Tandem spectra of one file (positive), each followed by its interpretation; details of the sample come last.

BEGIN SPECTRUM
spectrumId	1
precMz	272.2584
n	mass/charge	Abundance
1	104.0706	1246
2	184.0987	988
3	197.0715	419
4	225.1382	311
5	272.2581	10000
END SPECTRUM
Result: C16H34NO2+; most likely C16H33NO2 as [M+H]+. No structure assigned. RT 637 s.

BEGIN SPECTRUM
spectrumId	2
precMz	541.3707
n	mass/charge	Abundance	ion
1	70.0649	1481	C4H8N+
2	83.0855	329	C6H11+
3	95.0604	1904	C5H7N2+
4	112.0868	2595	C5H10N3+
5	115.0865	925	C5H11N2O+
6	130.0860	317	C6H12NO2+
7	156.1746	6382	C10H22N+
8	157.1775	551
9	163.1481	399	C12H19+
10	181.1588	697	C12H21O+
11	224.1394	1664	C11H18N3O2+
12	226.1553	507	C11H20N3O2+
13	227.1392	891	C11H19N2O3+
14	241.1660	1382	C11H21N4O2+
15	256.1908	429	C14H26NO3+
16	269.1609	848	C12H21N4O3+
17	273.2181	453	C14H29N2O3+
18	541.3702	10000	precursor
END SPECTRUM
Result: Tentative composition C26H49N6O6+. (p = 0.64). RT 615 s.

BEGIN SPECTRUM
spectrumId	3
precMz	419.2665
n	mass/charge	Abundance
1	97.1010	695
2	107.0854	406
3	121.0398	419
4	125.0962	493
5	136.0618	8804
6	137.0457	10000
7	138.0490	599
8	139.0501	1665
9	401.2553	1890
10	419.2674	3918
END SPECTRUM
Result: Precursor loses H2O to 401.2553. Low-mass fragments fit 139.0501 C6H7N2O2+, 137.0457 C5H5N4O+, 136.0618 C5H6N5+, 97.1010 C7H13+. Possible markers: 136.0618 (protonated adenine). Formula: undetermined. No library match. RT 610 s.

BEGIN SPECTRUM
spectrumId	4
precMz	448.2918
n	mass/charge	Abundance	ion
1	152.0569	10000	C5H6N5O+
2	195.0024	665
3	448.2914	3567	precursor
END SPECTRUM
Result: Tentative composition C23H38N5O4+. (p = 0.68). RT 639 s.
Structure candidates for C23H37N5O4 [M+H]+, most likely first: CCCCCCCCCCCCC(=O)OCC1CCC(n2cnc3c(=O)[nH]c(N)nc32)O1 (0.35); other (0.65)

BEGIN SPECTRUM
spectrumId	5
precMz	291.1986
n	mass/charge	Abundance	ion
1	69.0697	805	C5H9+
2	81.0702	481	C6H9+
3	83.0858	1085	C6H11+
4	93.0705	404	C7H9+
5	95.0858	577	C7H11+
6	97.1018	452	C7H13+
7	109.1014	442	C8H13+
8	273.1883	10000	C15H29O2S+ (H2O lost)
9	274.1916	1869
10	291.1949	1412
END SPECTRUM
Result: C15H31O3S+; most likely C15H30O3S as [M+H]+. No structure assigned. A better scan would help confirm this. (p = 0.71). RT 606 s.

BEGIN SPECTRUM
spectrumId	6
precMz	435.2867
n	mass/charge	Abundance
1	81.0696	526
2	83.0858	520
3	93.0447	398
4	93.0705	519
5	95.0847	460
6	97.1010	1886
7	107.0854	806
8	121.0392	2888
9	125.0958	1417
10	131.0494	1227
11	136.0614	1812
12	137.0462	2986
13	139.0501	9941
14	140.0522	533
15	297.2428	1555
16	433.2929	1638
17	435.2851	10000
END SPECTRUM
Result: Low-mass fragments fit 139.0501 C6H7N2O2+, 107.0854 C8H11+, 97.1010 C7H13+, 93.0705 C7H9+, 83.0858 C6H11+, 81.0696 C6H9+. Formula: undetermined. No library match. RT 668 s.

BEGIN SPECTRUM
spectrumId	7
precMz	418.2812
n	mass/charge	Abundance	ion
1	136.0614	10000	C5H6N5+
2	137.0457	3684	C5H5N4O+
3	418.2800	2998	precursor
END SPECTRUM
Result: C22H36N5O3+; most likely C22H35N5O3 as [M+H]+. No structure assigned. (p = 0.81). RT 594 s.
Structure candidates for C22H35N5O3 [M+H]+, most likely first: O=C(O)CCCCCCCCCCCCCCCC(=O)Nc1ncnc2nc[nH]c12 (in silico) (0.16); CCCCCCCCCCCC(=O)Nc1ncnc2c1ncn2C1CCC(CO)O1 (0.07); other (0.77)

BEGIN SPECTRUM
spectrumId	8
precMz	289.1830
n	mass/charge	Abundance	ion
1	67.0538	1164	C5H7+
2	79.0542	1299	C6H7+
3	81.0696	3367	C6H9+
4	83.0854	737	C6H11+
5	91.0537	846	C7H7+
6	93.0706	1482	C7H9+
7	95.0856	4563	C7H11+
8	97.1003	411	C7H13+
9	107.0853	1120	C8H11+
10	109.1015	1425	C8H13+
11	121.1011	1210	C9H13+
12	133.1008	509	C10H13+
13	147.1154	445
14	187.1477	803	C14H19+
15	189.1642	696	C14H21+
16	271.1727	10000	C15H27O2S+ (H2O lost)
17	272.1748	1415
END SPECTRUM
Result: C15H29O3S+; most likely C15H28O3S as [M+H]+. No structure assigned. (p = 0.82). RT 567 s.

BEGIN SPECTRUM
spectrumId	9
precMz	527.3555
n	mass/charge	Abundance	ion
1	70.0650	1744	C4H8N+
2	76.0392	419	C2H6NO2+
3	95.0605	1787	C5H7N2+
4	112.0870	2964	C5H10N3+
5	115.0866	1174	C5H11N2O+
6	140.0823	368	C6H10N3O+
7	142.1591	6753	C9H20N+
8	143.1621	572
9	149.1330	575	C11H17+
10	167.1438	1019	C11H19O+
11	224.1396	1697	C11H18N3O2+
12	226.1552	574	C11H20N3O2+
13	227.1393	822	C11H19N2O3+
14	241.1664	1311	C11H21N4O2+
15	242.1737	773
16	259.2027	393	C13H27N2O3+
17	269.1613	652	C12H21N4O3+
18	527.3556	10000	precursor
END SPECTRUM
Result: Tentative composition C25H47N6O6+. (p = 0.66). RT 585 s.

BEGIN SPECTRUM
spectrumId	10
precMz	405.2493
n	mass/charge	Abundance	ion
1	97.1009	569	C7H13+
2	136.0617	1783
3	137.0458	10000	C5H5N4O+
4	138.0481	652
5	387.2382	2236	C21H31N4O3+ (H2O lost)
6	388.2430	633
7	405.2495	3701	precursor
END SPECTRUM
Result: C21H33N4O4+; most likely C21H32N4O4 as [M+H]+. No structure assigned. (p = 0.79). RT 571 s.
Structure candidates for C21H32N4O4 [M+H]+, most likely first: O=C(O)CCCCCCCCCCCCCCC(=O)n1cnc2c(=O)[nH]cnc21 (in silico) (0.07); CCCCCCC(C(=O)CCCCCCCC(=O)O)n1cnc2c(=O)[nH]cnc21 (in silico) (0.03); other (0.90)

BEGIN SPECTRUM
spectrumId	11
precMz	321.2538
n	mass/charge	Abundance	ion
1	82.0649	1742	C5H8N+
2	84.0809	466	C5H10N+
3	94.0651	3391	C6H8N+
4	135.0913	445	C8H11N2+
5	151.0754	396	C9H11O2+
6	154.0638	439
7	169.0870	377
8	178.1462	524	C11H18N2+•
9	182.0567	397
10	192.1733	197
11	197.0808	4314
12	198.0845	318
13	220.1698	2240	C14H22NO+
14	221.1724	305
15	238.1801	2279	C14H24NO2+ (C5H9N lost)
16	239.1841	206
17	321.2532	10000	precursor
END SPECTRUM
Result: Tentative composition C19H33N2O2+. A better scan would help confirm this. (p = 0.80). RT 592 s.

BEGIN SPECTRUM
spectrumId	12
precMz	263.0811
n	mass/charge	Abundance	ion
1	140.0499	910	C10H6N+
2	167.0604	10000	C11H7N2+ (C5H4O2 lost)
3	168.0634	1158
4	185.0710	4219
5	186.0739	468
6	195.0553	717	C12H7N2O+ (C4H4O lost)
7	213.0659	755	C12H9N2O2+ (C4H2 lost)
8	263.0813	4490	precursor
END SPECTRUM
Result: Tentatively furan-2-yl(9H-pyrido[3,4-b]indol-1-yl)methanone, O=C(c1ccco1)c1nccc2c1[nH]c1ccccc12 (C16H10N2O2, [M+H]+). (p = 0.66). RT 672 s.
Structure candidates for C16H10N2O2 [M+H]+, most likely first: furan-2-yl(9H-pyrido[3,4-b]indol-1-yl)methanone, O=C(c1ccco1)c1nccc2c1[nH]c1ccccc12 (0.66); furan-2-yl(pyrrolo[1,2-a]quinoxalin-4-yl)methanone, O=C(c1ccco1)c1nc2ccccc2n2cccc12 (0.03); other (0.31)

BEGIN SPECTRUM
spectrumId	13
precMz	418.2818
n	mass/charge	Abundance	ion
1	97.1015	464	C7H13+
2	125.0959	505	C8H13O+
3	136.0617	10000	C5H6N5+
4	137.0459	1155	C5H5N4O+
5	137.0635	609
6	139.0508	812	C6H7N2O2+
7	418.2812	2905	precursor
END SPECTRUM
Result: C22H36N5O3+; most likely C22H35N5O3 as [M+H]+. No structure assigned. (p = 0.80). RT 622 s.
Structure candidates for C22H35N5O3 [M+H]+, most likely first: O=C(O)CCCCCCCCCCCCCCCC(=O)Nc1ncnc2nc[nH]c12 (in silico) (0.16); CCCCCCCCCCCC(=O)Nc1ncnc2c1ncn2C1CCC(CO)O1 (0.07); other (0.77)

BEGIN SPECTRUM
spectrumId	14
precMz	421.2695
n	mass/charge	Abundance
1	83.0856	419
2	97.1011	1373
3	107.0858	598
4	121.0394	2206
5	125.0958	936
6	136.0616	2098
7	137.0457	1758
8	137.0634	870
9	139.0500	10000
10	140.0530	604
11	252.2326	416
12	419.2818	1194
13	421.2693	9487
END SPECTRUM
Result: Low-mass fragments fit 139.0500 C6H7N2O2+, 137.0457 C5H5N4O+, 136.0616 C5H6N5+, 107.0858 C8H11+, 97.1011 C7H13+. Possible markers: 136.0616 (protonated adenine). Formula: undetermined. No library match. RT 591 s.

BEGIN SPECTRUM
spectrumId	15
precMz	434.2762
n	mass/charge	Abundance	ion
1	97.1014	475	C7H13+
2	135.0302	594	C5H3N4O+
3	136.0617	1107	C5H6N5+
4	139.0500	541	C6H7N2O2+
5	152.0566	10000	C5H6N5O+
6	153.0591	726
7	402.2500	406	C21H32N5O3+ (CH4O lost)
8	432.2968	576
9	434.2755	4836	precursor
END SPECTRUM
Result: C22H36N5O4+; most likely C22H35N5O4 as [M+H]+. No structure assigned. (p = 0.85). RT 614 s.
Structure candidates for C22H35N5O4 [M+H]+, most likely first: O=C(O)CCCCCCCCCCCCCCCC(=O)Nc1nc2[nH]cnc2c(=O)[nH]1 (in silico) (0.20); other (0.80)

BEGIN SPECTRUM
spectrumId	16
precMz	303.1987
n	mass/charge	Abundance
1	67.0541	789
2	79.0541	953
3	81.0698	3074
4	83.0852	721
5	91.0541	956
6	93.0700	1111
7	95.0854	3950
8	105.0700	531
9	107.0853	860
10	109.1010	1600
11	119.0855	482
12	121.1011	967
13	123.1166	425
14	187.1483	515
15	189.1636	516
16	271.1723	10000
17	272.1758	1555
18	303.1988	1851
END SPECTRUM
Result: Precursor loses CH4O to 271.1723. Candidate ion formulas, none certain: C16H31O3S+ (score 0.78, explains 94%). If C16H31O3S+: assigned ions: 271.1723 C15H27O2S+, 189.1636 C14H21+, 187.1483 C14H19+, 123.1166 C9H15+, 121.1011 C9H13+, 119.0855 C9H11+, 109.1010 C8H13+, 107.0853 C8H11+, 105.0700 C8H9+, 95.0854 C7H11+, 93.0700 C7H9+, 91.0541 C7H7+, 83.0852 C6H11+, 81.0698 C6H9+, 79.0541 C6H7+, 67.0541 C5H7+. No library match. RT 673 s.

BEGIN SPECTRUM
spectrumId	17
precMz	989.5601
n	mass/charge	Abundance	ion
1	183.0765	740	C8H11N2O3+
2	229.1582	685	C16H21O+
3	459.2641	654
4	477.2748	2346	C29H37N2O4+
5	478.2770	656
6	495.2848	10000	C29H39N2O5+
7	496.2879	3091
8	497.2896	428
9	989.5614	804	precursor
END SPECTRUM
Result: Tentative composition C58H77N4O10+. (p = 0.66). RT 648 s.

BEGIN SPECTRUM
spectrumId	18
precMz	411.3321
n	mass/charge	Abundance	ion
1	70.0646	1572	C4H8N+
2	72.0800	372	C4H10N+
3	81.0701	288	C6H9+
4	83.0864	310	C6H11+
5	95.0850	421	C7H11+
6	112.0859	939	C5H10N3+
7	115.0866	467	C5H11N2O+
8	116.0701	2399	C5H10NO2+
9	121.1005	446	C9H13+
10	128.0704	767	C6H10NO2+
11	130.0973	438	C5H12N3O+
12	158.0924	2283	C6H12N3O2+
13	175.1192	1757	C6H15N4O2+
14	352.2851	464	C21H38NO3+ (CH5N3 lost)
15	411.3315	10000	precursor
END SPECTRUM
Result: Tentatively the lipid FA 16:1 amide of arginine (C22H42N4O3, [M+H]+). A better scan would help confirm this. (p = 0.51). RT 716 s.

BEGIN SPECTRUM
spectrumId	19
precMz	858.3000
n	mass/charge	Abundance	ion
1	86.0964	1836	C5H12N+
2	131.0489	3833	C9H7O+
3	208.9595	10000	C9H6BrO+
4	209.9635	770
5	210.9573	6826
6	228.1343	1945	C10H18N3O3+
7	229.0930	1185	C8H13N4O4+
8	229.1174	917	C10H17N2O4+
9	246.1453	1195
10	303.0016	1071	C15H12BrO2+
11	343.1616	1401
12	360.1873	1009
13	471.1284	942
14	473.2713	9180
15	474.2743	1395
16	841.2744	852	C39H50BrN6O10+ (NH3 lost)
17	843.2744	799
18	858.3016	3308	precursor
END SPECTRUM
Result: C39H53BrN7O10+; most likely C39H52BrN7O10 as [M+H]+. No structure assigned. (p = 0.80). RT 636 s.
Structure candidates for C39H52BrN7O10 [M+H]+, most likely first: CCC(C)C1NC(=O)C(NC(=O)C=CC=CC=CC=Cc2ccc(O)c(Br)c2)C(C)OC(=O)C(CC(C)C)NC(=O)C(CC(N)=O)NC(=O)C(CC(N)=O)NC1=O (in silico) (0.08); CCC(C)C1NC(=O)C(NC(=O)C=CC=CC=CC=Cc2ccc(O)c(Br)c2)C(C)OC(=O)C(C(C)CC)NC(=O)C(CC(N)=O)NC(=O)C(CC(N)=O)NC1=O (in silico) (0.06); other (0.86)

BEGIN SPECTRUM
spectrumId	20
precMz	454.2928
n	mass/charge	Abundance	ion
1	282.2788	10000	C18H36NO+
2	283.2821	1735
3	311.2579	1232	C19H35O3+
END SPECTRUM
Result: Probably LPE 16:0, C21H44NO7P, as [M+H]+. A better scan would help confirm this. (p = 0.80). RT 694 s.

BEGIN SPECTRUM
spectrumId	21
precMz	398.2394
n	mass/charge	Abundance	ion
1	82.0655	363	C5H8N+
2	128.0705	1771	C6H10NO2+
3	257.2099	688
4	378.2997	500
5	398.2415	10000	precursor
END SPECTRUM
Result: Tentatively CC(C)(C)C(=O)Nc1cc(NC(=O)C(C)(C)C)cc(NC(=O)C(C)(C)C)c1 (C21H33N3O3, [M+Na]+). This ion alone may not settle the call. (p = 0.55). RT 615 s.

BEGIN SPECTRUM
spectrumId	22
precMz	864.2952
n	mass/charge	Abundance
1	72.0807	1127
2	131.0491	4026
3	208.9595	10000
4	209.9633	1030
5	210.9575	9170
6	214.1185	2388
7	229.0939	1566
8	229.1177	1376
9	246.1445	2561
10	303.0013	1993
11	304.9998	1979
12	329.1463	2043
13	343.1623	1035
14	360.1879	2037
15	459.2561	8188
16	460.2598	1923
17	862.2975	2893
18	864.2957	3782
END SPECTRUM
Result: Low-mass fragments fit 72.0807 C4H10N+. Formula: undetermined. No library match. RT 602 s.

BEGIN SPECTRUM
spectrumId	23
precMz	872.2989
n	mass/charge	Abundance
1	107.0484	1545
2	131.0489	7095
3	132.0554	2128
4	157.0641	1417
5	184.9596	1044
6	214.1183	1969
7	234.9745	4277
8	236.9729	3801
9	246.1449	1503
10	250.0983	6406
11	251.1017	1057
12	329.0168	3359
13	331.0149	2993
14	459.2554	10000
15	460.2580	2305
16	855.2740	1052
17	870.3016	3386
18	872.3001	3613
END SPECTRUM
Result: Precursor loses NH3 to 855.2740. Low-mass fragments fit 132.0554 C7H6N3+. Formula: undetermined. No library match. RT 656 s.

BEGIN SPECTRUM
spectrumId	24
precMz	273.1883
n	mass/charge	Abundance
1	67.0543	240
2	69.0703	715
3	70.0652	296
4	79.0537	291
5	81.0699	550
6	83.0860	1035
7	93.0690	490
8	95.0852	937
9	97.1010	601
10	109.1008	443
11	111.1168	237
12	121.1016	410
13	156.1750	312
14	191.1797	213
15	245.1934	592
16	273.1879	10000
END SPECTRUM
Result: Precursor loses CO to 245.1934. Low-mass fragments fit 111.1168 C8H15+, 109.1008 C8H13+, 97.1010 C7H13+, 95.0852 C7H11+, 83.0860 C6H11+, 81.0699 C6H9+, 70.0652 C4H8N+, 69.0703 C5H9+, 67.0543 C5H7+. Possible markers: 70.0652 (proline immonium). Formula: undetermined. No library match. RT 618 s.

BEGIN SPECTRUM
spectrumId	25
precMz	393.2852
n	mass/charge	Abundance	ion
1	209.1281	699	C11H17N2O2+
2	292.2018	1295	C16H26N3O2+
3	293.1869	957	C16H25N2O3+
4	302.1864	1654	C19H26O3+•
5	376.2591	10000	C21H34N3O3+ (NH3 lost)
6	377.2620	2236
END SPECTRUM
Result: Tentatively CC(C)(C)C(=O)Nc1cc(NC(=O)C(C)(C)C)cc(NC(=O)C(C)(C)C)c1 (C21H33N3O3, [M+NH4]+). Class: Benzene and substituted derivatives. (p = 0.67). RT 633 s.
Structure candidates for C21H33N3O3 [M+NH4]+, most likely first: CC(C)(C)C(=O)Nc1cc(NC(=O)C(C)(C)C)cc(NC(=O)C(C)(C)C)c1 (0.67); N-[3,5-bis(2-methylbutanoylamino)phenyl]-2-methylbutanamide, CCC(C)C(=O)Nc1cc(NC(=O)C(C)CC)cc(NC(=O)C(C)CC)c1 (0.05); other (0.28)

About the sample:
Source: Pseudoalteromonas
Mass spectrometer: impact II
Study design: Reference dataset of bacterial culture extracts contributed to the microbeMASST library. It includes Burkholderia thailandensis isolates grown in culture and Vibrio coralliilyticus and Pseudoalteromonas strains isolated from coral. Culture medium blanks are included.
Run details: extract: fresh (wet) material; material: bacterial culture from coral isolate
